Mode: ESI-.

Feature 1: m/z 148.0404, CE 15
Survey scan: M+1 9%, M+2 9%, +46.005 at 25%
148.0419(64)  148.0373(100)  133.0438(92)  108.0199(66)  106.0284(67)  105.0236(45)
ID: The ion is C8H6NO2-. May be an in-source fragment. Retention 1.2 min.

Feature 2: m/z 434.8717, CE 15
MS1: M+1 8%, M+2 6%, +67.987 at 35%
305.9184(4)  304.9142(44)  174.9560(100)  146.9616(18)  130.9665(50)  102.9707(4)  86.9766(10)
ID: Reads as inorganic or metal-containing ion. Estimated probability 0.80. Retention 0.6 min.

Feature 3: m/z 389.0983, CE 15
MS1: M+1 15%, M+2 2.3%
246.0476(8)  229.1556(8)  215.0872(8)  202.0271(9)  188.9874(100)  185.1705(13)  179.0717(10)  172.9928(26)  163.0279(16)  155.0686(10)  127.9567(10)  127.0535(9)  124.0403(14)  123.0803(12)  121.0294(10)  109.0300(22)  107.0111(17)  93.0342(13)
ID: The ion is C18H17N2O8-. This scan alone may not settle the call. Much of the strong signal is not assigned to this ion. Retention 2.1 min.

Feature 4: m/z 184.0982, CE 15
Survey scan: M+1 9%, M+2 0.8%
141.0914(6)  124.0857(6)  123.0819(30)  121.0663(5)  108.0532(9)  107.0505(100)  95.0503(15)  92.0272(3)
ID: Best ion formula, uncertain: C9H14NO3-. Estimated probability 0.80. Retention 3.1 min.
Peaks:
- 95.0503 C6H7O- (loss of C3H7NO2)
- 107.0505 C7H7O- (loss of C2H7NO2)
- 121.0663 C8H9O- (loss of CH5NO2)
- 123.0819 C8H11O- (loss of CH3NO2)
- 141.0914 C8H13O2- (loss of HNCO)

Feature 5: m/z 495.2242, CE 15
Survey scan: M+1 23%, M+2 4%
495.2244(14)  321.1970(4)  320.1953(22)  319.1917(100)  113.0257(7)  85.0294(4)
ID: C25H35O10-; most likely C25H36O10 as [M-H]-. No structure assigned. Estimated probability 0.88. Retention 3.0 min.
Peaks:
- 113.0257 C5H5O3-
- 319.1917 C19H27O4-
- 495.2244 C25H35O10- (precursor)

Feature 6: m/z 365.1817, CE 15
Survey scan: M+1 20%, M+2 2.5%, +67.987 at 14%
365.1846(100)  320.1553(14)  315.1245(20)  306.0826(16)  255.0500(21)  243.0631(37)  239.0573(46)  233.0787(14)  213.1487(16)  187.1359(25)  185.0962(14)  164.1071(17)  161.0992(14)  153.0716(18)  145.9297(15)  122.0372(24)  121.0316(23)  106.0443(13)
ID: Best ion formula, uncertain: C16H29O9-. Another ion of the same compound would help confirm this. Much of the strong signal is not assigned to this ion. Retention 5.8 min.

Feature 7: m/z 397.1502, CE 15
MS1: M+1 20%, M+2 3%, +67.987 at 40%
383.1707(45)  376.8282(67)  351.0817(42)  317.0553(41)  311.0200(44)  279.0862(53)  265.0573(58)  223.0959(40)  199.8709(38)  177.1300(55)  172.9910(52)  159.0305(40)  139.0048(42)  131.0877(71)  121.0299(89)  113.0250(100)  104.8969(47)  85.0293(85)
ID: Best ion formula, uncertain: C19H25O9-. Retention 4.2 min.

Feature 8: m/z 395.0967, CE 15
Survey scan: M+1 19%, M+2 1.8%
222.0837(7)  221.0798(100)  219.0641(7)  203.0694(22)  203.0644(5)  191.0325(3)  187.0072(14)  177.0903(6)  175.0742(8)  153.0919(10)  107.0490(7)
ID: Best ion formula, uncertain: C16H20NaO10-. Another ion of the same compound would help confirm this. Estimated probability 0.79. Retention 3.1 min.
Peaks:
- 153.0919 C9H13O2-
- 175.0742 C9H12NaO2-
- 177.0903 C9H14NaO2-
- 203.0694 C10H12NaO3-
- 219.0641 C10H12NaO4-
- 221.0798 C10H14NaO4-

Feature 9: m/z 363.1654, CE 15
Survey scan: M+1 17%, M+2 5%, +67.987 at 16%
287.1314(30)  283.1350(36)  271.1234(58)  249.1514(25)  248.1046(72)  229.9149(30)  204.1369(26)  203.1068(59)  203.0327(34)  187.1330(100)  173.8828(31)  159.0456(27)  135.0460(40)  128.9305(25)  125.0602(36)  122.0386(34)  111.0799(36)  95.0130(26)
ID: Best ion formula, uncertain: C16H27O9-. Another ion of the same compound would help confirm this. Retention 4.0 min.

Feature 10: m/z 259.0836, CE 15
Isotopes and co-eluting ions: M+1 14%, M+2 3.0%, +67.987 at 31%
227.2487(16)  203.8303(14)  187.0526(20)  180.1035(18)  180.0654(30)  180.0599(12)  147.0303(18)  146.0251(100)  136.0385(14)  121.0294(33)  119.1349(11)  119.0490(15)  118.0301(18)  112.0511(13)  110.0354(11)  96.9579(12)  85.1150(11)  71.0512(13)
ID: Candidate ion formulas, none certain: C12H11N4O3- (70% of fragment height). Top candidate: [M-H]- of C12H12N4O3. Under C12H11N4O3-: peaks explained: 187.0526 C10H7N2O2-, 121.0294 C7H5O2-, 118.0301 C7H4NO-, 112.0511 C4H6N3O-, 110.0354 C4H4N3O-, 71.0512 C4H7O-. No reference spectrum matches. Retention 1.5 min.

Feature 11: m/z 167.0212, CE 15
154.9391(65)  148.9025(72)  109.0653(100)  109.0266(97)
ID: Best ion formula, uncertain: C5H3N4O3-. This scan alone may not settle the call. Much of the strong signal is not assigned to this ion. Retention 1.5 min.

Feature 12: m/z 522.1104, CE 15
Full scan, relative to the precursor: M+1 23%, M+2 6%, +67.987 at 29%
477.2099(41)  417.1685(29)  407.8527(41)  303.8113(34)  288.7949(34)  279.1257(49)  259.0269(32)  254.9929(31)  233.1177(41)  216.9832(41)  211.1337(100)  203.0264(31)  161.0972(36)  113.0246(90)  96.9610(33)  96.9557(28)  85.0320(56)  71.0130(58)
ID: Formula: undetermined. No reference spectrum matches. Retention 5.1 min.

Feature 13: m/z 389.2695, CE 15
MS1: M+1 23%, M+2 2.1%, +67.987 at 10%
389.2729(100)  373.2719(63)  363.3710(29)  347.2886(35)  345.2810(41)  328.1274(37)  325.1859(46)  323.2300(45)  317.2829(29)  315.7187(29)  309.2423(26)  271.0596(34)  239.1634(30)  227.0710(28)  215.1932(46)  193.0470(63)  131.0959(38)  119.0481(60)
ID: Best ion formula, uncertain: C24H37O4-. Much of the strong signal is not assigned to this ion. Retention 7.5 min.

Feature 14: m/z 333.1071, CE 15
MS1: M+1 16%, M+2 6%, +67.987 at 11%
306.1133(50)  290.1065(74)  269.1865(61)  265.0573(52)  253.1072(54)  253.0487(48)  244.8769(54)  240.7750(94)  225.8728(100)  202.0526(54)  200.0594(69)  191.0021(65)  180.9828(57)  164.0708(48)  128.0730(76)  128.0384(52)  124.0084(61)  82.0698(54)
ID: Best ion formula, uncertain: C14H18N2NaO6-. Another ion of the same compound would help confirm this. Retention 3.6 min.

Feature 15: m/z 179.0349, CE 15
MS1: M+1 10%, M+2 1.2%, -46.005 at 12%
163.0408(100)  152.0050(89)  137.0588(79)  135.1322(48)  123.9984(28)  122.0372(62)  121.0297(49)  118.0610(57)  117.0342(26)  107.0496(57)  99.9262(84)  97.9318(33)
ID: Best ion formula, uncertain: C9H7O4-. May be an in-source fragment. Much of the strong signal is not assigned to this ion. Retention 2.3 min.

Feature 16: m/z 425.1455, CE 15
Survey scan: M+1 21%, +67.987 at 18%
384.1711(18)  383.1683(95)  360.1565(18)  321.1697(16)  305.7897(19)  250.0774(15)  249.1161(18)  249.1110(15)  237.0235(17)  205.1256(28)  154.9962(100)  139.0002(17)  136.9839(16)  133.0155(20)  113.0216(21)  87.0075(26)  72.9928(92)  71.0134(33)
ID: Best ion formula, uncertain: C20H25O10-. Much of the strong signal is not assigned to this ion. Retention 4.8 min.

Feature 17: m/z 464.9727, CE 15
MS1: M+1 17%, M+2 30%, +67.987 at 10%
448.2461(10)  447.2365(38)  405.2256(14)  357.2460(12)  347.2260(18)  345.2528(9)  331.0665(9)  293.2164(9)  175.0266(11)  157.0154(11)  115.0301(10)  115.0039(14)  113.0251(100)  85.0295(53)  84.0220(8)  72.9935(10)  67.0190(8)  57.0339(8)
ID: Best ion formula, uncertain: C18H14Cl3O8-. What was isolated is the M+2 isotope of that ion. Estimated probability 0.62. Retention 7.4 min.

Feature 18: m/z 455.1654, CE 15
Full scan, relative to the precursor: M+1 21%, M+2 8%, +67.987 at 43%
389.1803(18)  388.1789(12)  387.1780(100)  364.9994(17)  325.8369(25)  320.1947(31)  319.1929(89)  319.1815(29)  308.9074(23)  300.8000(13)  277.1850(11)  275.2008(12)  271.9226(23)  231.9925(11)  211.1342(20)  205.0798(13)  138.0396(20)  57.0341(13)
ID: Formula: undetermined. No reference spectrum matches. Retention 4.9 min.

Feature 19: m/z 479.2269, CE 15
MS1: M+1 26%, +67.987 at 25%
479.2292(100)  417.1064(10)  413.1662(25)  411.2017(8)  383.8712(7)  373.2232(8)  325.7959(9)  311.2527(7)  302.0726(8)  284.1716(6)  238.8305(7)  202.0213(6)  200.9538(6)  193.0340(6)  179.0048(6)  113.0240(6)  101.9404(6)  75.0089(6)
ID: Formula: undetermined. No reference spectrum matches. Retention 5.3 min.

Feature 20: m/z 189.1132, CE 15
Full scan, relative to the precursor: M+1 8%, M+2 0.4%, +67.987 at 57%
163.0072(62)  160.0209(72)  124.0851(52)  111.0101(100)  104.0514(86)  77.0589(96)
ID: Best ion formula, uncertain: C9H17O4-. Much of the strong signal is not assigned to this ion. Retention 4.2 min.

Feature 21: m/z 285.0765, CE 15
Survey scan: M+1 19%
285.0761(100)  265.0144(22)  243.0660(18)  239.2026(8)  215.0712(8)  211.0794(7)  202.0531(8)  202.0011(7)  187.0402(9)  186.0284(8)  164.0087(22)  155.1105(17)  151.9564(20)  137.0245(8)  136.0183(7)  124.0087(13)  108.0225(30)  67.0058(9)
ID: [M-H]- of C16H14O5; a weak lead is isosakuranetin, COc1ccc(C2CC(=O)c3c(O)cc(O)cc3O2)cc1 or something close to it. Retention 7.5 min.

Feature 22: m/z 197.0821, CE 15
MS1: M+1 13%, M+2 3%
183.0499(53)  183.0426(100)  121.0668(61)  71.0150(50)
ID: The ion is C10H13O4-. Much of the strong signal is not assigned to this ion. Retention 4.0 min.

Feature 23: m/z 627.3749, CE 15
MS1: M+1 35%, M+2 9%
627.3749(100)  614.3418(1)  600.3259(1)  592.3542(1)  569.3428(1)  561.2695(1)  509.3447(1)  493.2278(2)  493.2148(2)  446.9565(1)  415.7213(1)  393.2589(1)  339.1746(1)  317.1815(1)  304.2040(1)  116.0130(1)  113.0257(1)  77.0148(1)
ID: Formula: undetermined. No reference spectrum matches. Retention 7.1 min.

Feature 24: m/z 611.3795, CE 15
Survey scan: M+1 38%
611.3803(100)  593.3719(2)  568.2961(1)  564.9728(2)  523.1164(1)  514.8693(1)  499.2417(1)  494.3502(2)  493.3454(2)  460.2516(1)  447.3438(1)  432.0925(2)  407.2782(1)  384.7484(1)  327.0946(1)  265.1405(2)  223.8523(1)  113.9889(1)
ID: Mass differences fit H2O to 593.3719. Formula: undetermined. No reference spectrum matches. Retention 7.4 min.

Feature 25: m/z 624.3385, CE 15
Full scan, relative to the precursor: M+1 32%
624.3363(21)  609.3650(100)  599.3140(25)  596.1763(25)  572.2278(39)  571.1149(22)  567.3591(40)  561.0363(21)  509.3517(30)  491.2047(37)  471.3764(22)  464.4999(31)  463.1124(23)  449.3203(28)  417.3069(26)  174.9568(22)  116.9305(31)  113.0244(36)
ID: Best ion formula, uncertain: C32H50NO11-. The call may need more than this one scan. Much of the strong signal is not assigned to this ion. Retention 7.0 min.

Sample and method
Instrument: Waters SYNAPT G2-S
